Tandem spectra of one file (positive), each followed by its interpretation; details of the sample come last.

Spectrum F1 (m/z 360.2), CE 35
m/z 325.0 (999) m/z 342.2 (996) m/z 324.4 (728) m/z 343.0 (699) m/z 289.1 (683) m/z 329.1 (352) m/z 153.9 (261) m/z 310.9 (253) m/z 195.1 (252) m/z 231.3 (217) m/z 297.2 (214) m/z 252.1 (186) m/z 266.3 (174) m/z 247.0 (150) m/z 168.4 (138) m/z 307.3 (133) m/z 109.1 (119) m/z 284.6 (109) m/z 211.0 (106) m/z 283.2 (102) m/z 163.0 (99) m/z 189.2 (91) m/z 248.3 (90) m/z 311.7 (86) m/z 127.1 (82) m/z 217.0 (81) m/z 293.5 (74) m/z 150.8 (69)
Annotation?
Tentative composition C18H34NO6+. This spectrum alone may not be enough to confirm it. The spectrum may be mixed. It comes off at 3890 s.

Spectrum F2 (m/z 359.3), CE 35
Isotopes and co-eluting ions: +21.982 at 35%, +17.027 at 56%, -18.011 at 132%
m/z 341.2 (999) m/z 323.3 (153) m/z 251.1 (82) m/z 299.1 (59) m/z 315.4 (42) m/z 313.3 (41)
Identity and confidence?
Tentative composition C23H35O3+. This spectrum alone may not be enough to confirm it. It comes off at 3882 s.

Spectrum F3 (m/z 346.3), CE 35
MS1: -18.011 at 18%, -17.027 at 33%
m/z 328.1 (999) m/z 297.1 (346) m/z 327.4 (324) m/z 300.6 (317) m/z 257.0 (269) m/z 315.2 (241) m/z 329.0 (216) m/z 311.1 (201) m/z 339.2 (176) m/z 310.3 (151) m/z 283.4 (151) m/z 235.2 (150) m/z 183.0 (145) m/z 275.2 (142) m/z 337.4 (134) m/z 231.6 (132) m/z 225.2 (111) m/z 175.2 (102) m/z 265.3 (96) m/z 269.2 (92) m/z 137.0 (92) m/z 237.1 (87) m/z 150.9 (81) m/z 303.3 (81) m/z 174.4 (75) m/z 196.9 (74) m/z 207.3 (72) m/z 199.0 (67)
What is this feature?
Tentative composition C18H36NO5+. This spectrum alone may not be enough to confirm it. It comes off at 3884 s.

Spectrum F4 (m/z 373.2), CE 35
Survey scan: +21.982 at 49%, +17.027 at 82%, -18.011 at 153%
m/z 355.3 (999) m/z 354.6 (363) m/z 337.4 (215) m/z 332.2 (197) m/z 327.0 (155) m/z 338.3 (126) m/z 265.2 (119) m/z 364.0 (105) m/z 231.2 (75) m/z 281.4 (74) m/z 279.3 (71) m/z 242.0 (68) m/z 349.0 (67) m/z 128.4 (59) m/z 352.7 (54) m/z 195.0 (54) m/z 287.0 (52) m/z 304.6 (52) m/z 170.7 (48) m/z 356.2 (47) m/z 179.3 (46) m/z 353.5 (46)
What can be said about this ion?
Tentative composition C23H33O4+. This spectrum alone may not be enough to confirm it. It comes off at 3901 s.

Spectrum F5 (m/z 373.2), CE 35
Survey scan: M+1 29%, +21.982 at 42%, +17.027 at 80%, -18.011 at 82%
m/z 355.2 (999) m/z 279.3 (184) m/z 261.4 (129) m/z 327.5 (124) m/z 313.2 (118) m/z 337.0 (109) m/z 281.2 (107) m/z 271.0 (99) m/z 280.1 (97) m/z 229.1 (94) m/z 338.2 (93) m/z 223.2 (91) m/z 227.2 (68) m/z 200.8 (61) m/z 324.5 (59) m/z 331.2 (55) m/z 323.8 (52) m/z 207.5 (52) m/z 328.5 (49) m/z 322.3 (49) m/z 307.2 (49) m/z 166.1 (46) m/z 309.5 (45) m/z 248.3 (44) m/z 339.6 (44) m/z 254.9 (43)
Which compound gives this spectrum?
Tentative composition C23H33O4+. This spectrum alone may not be enough to confirm it. It comes off at 3869 s.

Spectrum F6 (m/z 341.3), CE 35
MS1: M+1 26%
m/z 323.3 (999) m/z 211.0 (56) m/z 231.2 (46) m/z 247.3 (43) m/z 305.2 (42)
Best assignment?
Tentative composition C23H33O2+. This spectrum alone may not be enough to confirm it. It comes off at 3928 s.

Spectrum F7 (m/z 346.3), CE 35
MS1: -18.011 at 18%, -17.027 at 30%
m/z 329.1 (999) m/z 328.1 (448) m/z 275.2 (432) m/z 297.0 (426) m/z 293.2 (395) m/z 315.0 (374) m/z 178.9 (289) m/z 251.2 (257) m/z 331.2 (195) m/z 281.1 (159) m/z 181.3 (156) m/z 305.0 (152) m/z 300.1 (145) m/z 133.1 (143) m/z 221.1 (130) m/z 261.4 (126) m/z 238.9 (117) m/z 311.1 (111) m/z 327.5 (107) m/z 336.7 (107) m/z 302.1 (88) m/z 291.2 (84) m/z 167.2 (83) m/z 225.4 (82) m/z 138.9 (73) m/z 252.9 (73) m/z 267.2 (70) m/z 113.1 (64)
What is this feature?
Tentative composition C18H36NO5+. This spectrum alone may not be enough to confirm it. It comes off at 3862 s.

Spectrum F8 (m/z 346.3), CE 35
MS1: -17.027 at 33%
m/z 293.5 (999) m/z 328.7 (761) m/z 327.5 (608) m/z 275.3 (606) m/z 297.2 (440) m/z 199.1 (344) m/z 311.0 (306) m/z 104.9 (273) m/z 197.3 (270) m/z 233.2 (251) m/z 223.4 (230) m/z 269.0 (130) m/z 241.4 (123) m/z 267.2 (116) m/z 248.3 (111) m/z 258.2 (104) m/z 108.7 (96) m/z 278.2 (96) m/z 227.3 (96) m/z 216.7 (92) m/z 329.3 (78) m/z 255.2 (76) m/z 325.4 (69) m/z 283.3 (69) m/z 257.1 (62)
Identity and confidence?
Tentative composition C18H36NO5+. This spectrum alone may not be enough to confirm it. It comes off at 3883 s.

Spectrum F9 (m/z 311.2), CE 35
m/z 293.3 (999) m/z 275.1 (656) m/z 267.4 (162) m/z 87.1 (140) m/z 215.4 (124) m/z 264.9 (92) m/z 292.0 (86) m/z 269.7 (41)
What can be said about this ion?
Tentative composition C18H31O4+. This spectrum alone may not be enough to confirm it. It comes off at 3875 s.

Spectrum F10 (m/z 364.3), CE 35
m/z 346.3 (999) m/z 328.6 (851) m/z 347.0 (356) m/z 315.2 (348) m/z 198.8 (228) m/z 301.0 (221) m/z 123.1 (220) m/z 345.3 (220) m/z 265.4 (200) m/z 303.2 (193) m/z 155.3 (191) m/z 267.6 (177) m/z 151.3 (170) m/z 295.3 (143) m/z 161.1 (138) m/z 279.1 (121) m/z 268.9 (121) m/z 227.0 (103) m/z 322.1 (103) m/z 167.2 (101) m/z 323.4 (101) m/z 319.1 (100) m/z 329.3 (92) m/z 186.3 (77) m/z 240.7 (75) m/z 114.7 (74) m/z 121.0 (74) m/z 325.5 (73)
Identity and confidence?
Tentative composition C18H38NO6+. This spectrum alone may not be enough to confirm it. The spectrum may be mixed. It comes off at 3925 s.

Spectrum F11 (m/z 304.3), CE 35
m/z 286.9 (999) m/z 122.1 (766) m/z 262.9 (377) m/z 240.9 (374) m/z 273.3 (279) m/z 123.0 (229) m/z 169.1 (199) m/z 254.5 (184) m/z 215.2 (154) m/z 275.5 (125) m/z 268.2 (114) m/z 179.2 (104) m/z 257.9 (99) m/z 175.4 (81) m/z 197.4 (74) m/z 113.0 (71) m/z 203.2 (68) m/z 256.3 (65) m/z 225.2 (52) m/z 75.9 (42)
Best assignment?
Tentative composition C17H38NO3+. This spectrum alone may not be enough to confirm it. It comes off at 3902 s.

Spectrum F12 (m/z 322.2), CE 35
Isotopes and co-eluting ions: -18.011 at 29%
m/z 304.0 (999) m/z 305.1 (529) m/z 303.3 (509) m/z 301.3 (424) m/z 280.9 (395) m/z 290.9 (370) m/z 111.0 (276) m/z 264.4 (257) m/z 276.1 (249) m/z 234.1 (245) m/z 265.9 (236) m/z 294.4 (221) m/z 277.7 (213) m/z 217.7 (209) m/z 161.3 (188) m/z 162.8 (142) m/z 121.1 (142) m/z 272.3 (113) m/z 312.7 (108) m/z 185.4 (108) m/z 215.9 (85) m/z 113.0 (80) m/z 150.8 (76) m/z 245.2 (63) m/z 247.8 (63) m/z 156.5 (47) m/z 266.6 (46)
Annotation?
Tentative composition C14H28NO7+. This spectrum alone may not be enough to confirm it. It comes off at 3891 s.

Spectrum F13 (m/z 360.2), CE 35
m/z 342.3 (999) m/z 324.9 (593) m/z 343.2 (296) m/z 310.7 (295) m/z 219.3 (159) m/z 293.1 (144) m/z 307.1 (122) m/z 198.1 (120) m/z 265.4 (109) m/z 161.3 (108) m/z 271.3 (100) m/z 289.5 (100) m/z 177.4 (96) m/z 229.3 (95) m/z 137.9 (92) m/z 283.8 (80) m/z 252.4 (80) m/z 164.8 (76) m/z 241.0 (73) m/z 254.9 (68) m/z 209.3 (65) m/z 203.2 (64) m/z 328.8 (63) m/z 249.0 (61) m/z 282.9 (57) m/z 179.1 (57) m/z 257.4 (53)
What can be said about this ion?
Tentative composition C18H34NO6+. This spectrum alone may not be enough to confirm it. The spectrum may be mixed. It comes off at 3863 s.

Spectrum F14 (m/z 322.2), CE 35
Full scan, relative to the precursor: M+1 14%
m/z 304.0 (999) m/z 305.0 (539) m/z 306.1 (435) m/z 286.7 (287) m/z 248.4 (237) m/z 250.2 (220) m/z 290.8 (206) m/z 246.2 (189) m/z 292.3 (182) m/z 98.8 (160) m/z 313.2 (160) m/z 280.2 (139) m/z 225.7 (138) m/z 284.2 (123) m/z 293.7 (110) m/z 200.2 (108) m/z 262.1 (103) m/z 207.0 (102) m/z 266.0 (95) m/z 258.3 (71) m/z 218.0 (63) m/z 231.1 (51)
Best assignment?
Tentative composition C14H28NO7+. This spectrum alone may not be enough to confirm it. It comes off at 3896 s.

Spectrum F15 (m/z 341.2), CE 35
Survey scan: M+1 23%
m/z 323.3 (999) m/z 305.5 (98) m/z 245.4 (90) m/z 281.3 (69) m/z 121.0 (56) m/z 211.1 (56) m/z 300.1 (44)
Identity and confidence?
Tentative composition C23H33O2+. This spectrum alone may not be enough to confirm it. It comes off at 3878 s.

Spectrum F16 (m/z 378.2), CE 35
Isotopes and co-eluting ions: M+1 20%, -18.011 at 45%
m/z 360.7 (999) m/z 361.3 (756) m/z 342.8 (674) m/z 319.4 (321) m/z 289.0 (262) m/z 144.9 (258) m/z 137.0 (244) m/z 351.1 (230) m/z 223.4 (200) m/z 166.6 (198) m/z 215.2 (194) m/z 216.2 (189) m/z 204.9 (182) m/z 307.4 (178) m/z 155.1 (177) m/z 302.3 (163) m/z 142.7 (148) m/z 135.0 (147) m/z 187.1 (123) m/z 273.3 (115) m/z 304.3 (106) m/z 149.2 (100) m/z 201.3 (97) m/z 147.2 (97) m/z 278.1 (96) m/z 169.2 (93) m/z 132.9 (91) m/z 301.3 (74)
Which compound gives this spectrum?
Tentative composition C18H36NO7+. This spectrum alone may not be enough to confirm it. It comes off at 3912 s.

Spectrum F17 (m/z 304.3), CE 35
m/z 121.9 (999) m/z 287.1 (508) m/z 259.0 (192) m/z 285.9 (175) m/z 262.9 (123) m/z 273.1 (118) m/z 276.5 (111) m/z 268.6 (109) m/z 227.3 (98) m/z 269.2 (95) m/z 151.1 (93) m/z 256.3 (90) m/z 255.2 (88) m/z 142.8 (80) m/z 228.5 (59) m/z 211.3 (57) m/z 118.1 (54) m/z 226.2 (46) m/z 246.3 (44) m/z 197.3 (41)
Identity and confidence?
Tentative composition C17H38NO3+. This spectrum alone may not be enough to confirm it. It comes off at 3906 s.

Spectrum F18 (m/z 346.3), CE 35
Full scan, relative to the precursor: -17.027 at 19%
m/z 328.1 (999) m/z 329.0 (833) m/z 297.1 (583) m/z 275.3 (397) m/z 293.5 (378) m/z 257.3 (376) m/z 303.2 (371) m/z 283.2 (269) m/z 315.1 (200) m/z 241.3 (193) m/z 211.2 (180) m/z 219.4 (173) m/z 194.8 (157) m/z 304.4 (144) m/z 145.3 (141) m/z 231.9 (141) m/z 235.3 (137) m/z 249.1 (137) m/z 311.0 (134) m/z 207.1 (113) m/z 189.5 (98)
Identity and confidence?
Tentative composition C18H36NO5+. This spectrum alone may not be enough to confirm it. It comes off at 3913 s.

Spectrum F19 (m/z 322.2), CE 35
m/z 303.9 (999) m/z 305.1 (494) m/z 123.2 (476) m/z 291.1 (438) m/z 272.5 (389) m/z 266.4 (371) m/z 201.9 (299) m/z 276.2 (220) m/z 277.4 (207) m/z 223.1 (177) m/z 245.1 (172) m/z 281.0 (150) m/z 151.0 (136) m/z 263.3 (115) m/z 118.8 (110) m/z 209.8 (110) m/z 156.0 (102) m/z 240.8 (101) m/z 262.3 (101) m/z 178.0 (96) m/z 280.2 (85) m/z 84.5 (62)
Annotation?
Tentative composition C14H28NO7+. This spectrum alone may not be enough to confirm it. It comes off at 3916 s.

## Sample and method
Instrument: LTQ-FT (Thermo Fisher Scientific)
Run details: a blank or control run
Title: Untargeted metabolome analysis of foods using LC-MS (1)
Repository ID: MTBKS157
